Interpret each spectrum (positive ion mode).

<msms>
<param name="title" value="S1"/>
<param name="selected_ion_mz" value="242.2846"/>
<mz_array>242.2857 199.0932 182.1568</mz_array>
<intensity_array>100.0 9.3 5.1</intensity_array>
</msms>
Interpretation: Ion formula C16H36N+; adduct and structure open. A better scan would help confirm this. Elutes at 7.8 min.

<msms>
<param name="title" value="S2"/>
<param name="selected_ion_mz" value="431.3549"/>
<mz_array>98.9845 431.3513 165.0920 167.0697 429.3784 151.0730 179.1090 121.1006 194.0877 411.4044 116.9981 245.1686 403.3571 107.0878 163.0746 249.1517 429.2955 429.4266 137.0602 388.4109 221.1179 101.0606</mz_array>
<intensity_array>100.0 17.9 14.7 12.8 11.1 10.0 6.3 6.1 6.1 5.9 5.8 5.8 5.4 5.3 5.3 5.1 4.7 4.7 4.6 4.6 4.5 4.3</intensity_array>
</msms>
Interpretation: Ion formula probably C28H47O3+. A better scan would help confirm this. Much of the strong signal is not assigned to this ion. Elutes at 7.9 min.

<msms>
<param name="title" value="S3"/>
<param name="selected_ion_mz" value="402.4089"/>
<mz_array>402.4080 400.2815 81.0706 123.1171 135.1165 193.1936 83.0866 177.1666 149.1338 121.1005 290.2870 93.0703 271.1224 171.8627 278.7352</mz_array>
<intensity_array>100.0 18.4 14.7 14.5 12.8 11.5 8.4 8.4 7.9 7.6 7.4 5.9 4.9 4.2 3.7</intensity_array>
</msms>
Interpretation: Ion formula C28H52N+; adduct and structure open. Confidence 0.91. Elutes at 7.9 min.
Annotated peaks: m/z 402.4080 C28H52N+ (precursor); m/z 193.1936 C14H25+; m/z 135.1165 C10H15+; m/z 123.1171 C9H15+; m/z 121.1005 C9H13+; m/z 93.0703 C7H9+; m/z 81.0706 C6H9+

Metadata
Mass spectrometer: maXis
Run details: run type: blank
Study: AMG 500 09202016
Accession: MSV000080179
